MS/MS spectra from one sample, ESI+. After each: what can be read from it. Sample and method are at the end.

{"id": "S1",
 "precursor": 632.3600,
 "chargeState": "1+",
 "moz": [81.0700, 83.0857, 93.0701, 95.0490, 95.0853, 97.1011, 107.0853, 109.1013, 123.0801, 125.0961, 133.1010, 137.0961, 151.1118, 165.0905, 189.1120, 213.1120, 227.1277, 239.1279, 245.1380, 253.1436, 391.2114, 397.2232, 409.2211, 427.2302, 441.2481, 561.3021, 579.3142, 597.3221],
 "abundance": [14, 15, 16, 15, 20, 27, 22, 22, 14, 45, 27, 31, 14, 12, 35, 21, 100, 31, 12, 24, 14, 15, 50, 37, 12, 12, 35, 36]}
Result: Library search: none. Ranked ion formulas (unconfirmed): C35H54NO7S+ (score 0.22, explains 100%). Mass differences fit H2O + NH3 to 597.3221. Fragments with one fitting formula: 151.1118 C10H15O+, 137.0961 C9H13O+, 133.1010 C10H13+, 125.0961 C8H13O+, 123.0801 C8H11O+, 109.1013 C8H13+, 107.0853 C8H11+, 97.1011 C7H13+, 95.0853 C7H11+, 95.0490 C6H7O+, 93.0701 C7H9+, 83.0857 C6H11+, 81.0700 C6H9+. RT 319 s.

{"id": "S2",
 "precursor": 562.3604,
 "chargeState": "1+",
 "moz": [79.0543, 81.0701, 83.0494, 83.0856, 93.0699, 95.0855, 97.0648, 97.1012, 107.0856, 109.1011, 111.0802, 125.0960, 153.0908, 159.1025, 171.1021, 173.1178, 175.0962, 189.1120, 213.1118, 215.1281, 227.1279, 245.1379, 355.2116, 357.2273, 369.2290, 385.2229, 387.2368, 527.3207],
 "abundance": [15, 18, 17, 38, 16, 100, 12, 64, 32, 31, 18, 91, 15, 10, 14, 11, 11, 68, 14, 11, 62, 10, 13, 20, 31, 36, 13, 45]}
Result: Ion formula probably C28H52NO10+. RT 314 s.
Peaks: m/z 527.3207 C28H47O9+ loss of H2O + NH3 | m/z 387.2368 C20H35O7+ | m/z 385.2229 C20H33O7+ | m/z 357.2273 C19H33O6+ | m/z 355.2116 C19H31O6+ | m/z 245.1379 C12H21O5+ | m/z 227.1279 C12H19O4+ | m/z 215.1281 C11H19O4+ | m/z 213.1118 C11H17O4+ | m/z 189.1120 C9H17O4+ | m/z 175.0962 C8H15O4+ | m/z 173.1178 C9H17O3+ | m/z 171.1021 C9H15O3+ | m/z 153.0908 C9H13O2+ | m/z 125.0960 C8H13O+ | m/z 111.0802 C7H11O+ | m/z 109.1011 C8H13+ | m/z 107.0856 C8H11+ | m/z 97.1012 C7H13+ | m/z 97.0648 C6H9O+ | m/z 95.0855 C7H11+ | m/z 93.0699 C7H9+ | m/z 83.0856 C6H11+ | m/z 83.0494 C5H7O+ | m/z 81.0701 C6H9+ | m/z 79.0543 C6H7+

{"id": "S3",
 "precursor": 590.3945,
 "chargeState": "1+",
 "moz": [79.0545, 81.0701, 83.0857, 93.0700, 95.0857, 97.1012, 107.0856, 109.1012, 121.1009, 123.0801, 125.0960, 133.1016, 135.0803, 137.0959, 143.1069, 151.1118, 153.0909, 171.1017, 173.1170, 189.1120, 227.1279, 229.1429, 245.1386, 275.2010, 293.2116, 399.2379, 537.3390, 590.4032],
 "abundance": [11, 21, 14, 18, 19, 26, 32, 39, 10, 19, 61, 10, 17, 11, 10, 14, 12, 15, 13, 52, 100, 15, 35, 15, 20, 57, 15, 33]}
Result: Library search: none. No formula scored well. Fragments with one fitting formula: 173.1170 C9H17O3+, 171.1017 C9H15O3+, 151.1118 C10H15O+, 143.1069 C8H15O2+, 137.0959 C9H13O+, 135.0803 C9H11O+, 133.1016 C10H13+, 125.0960 C8H13O+, 123.0801 C8H11O+, 121.1009 C9H13+, 109.1012 C8H13+, 107.0856 C8H11+, 97.1012 C7H13+, 95.0857 C7H11+, 93.0700 C7H9+, 83.0857 C6H11+, 81.0701 C6H9+, 79.0545 C6H7+. RT 310 s.

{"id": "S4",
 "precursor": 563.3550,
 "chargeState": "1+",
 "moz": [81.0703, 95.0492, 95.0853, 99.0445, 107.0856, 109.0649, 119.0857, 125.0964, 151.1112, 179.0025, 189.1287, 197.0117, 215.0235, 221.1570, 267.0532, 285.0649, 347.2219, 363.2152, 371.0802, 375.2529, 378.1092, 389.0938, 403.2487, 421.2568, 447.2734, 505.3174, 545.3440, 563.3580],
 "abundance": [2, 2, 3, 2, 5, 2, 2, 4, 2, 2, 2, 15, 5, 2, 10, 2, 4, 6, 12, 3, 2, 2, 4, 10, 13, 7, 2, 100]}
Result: Ion formula probably C30H52NaO8+. Confidence 0.63. RT 325 s.
Candidates for C30H52O8 [M+Na]+, with the chance of each: CC(C)(O)C=CCC(C)(O)C1CCC(C)(C2CCC(C3(C)CCC(C(C)(O)CC=CC(C)(C)OO)O3)O2)O1 0.11 | none of these 0.89
Peaks: m/z 563.3580 C30H52NaO8+ precursor | m/z 545.3440 C30H50NaO7+ loss of H2O | m/z 447.2734 C24H40NaO6+ | m/z 375.2529 C23H35O4+ | m/z 347.2219 C21H31O4+ | m/z 151.1112 C10H15O+ | m/z 125.0964 C8H13O+ | m/z 119.0857 C9H11+ | m/z 109.0649 C7H9O+ | m/z 107.0856 C8H11+ | m/z 99.0445 C5H7O2+ | m/z 95.0853 C7H11+ | m/z 95.0492 C6H7O+ | m/z 81.0703 C6H9+

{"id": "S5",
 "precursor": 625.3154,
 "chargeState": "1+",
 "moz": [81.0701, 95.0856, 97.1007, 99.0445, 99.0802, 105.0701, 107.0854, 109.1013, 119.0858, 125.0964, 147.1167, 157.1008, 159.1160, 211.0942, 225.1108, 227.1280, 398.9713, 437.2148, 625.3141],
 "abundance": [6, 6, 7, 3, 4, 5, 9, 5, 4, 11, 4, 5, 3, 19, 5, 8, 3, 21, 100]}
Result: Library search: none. No formula scored well. Fragments with one fitting formula: 157.1008 C12H13+, 147.1167 C11H15+, 125.0964 C8H13O+, 119.0858 C9H11+, 109.1013 C8H13+, 107.0854 C8H11+, 105.0701 C8H9+, 99.0802 C6H11O+, 99.0445 C5H7O2+, 97.1007 C7H13+, 95.0856 C7H11+, 81.0701 C6H9+. RT 314 s.

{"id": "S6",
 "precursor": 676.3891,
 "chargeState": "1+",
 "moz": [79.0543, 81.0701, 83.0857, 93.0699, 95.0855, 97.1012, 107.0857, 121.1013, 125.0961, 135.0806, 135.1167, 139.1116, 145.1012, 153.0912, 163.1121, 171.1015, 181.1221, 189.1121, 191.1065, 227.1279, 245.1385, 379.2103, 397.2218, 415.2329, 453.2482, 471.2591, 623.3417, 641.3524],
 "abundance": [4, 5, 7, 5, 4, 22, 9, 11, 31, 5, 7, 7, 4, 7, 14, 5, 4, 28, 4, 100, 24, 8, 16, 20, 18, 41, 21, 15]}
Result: Ion formula probably C33H58NO13+. Another ion of the same compound would help confirm this. Confidence 0.68. RT 311 s.
Peaks: m/z 641.3524 C33H53O12+ loss of H2O + NH3 | m/z 623.3417 C33H51O11+ loss of 2 H2O + NH3 | m/z 471.2591 C24H39O9+ | m/z 453.2482 C24H37O8+ | m/z 415.2329 C21H35O8+ | m/z 397.2218 C21H33O7+ | m/z 379.2103 C21H31O6+ | m/z 245.1385 C12H21O5+ | m/z 227.1279 C12H19O4+ | m/z 189.1121 C9H17O4+ | m/z 171.1015 C9H15O3+ | m/z 163.1121 C11H15O+ | m/z 153.0912 C9H13O2+ | m/z 145.1012 C11H13+ | m/z 139.1116 C9H15O+ | m/z 135.1167 C10H15+ | m/z 135.0806 C9H11O+ | m/z 125.0961 C8H13O+ | m/z 121.1013 C9H13+ | m/z 107.0857 C8H11+ | m/z 97.1012 C7H13+ | m/z 93.0699 C7H9+ | m/z 83.0857 C6H11+ | m/z 81.0701 C6H9+

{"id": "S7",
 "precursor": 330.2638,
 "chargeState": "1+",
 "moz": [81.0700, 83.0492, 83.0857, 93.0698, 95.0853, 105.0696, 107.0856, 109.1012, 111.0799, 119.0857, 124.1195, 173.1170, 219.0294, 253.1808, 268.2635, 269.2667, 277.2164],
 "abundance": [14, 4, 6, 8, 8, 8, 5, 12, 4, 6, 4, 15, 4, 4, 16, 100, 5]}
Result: Ion C18H36NO4+, likely [M+NH4]+ of C18H32O4; structure open. Much of the strong signal is not assigned to this ion. RT 320 s.

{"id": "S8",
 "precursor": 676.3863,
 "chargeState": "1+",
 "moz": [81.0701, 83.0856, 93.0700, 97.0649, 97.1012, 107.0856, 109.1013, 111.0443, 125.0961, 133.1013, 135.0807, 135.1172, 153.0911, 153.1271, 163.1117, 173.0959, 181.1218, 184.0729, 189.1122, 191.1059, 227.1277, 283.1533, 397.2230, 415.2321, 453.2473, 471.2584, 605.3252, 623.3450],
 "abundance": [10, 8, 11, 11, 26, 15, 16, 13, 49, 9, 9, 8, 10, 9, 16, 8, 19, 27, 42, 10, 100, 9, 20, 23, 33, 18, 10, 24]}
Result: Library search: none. Ranked ion formulas (unconfirmed): C40H54NO8+ (score 0.10, explains 96%). Fragments with one fitting formula: 163.1117 C11H15O+, 153.1271 C10H17O+, 135.1172 C10H15+, 135.0807 C9H11O+, 133.1013 C10H13+, 125.0961 C8H13O+, 111.0443 C6H7O2+, 109.1013 C8H13+, 107.0856 C8H11+, 97.1012 C7H13+, 97.0649 C6H9O+, 93.0700 C7H9+, 83.0856 C6H11+, 81.0701 C6H9+. RT 316 s.

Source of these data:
Organism listed for the study: Homo sapiens
Instrument: Q Exactive
Study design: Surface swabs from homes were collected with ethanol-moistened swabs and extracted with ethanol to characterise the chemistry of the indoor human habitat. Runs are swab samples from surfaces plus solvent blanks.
Sample metadata: extract: ethanol; material: surface swab; setting: house
Dataset: Homechem LCMS data
Accession: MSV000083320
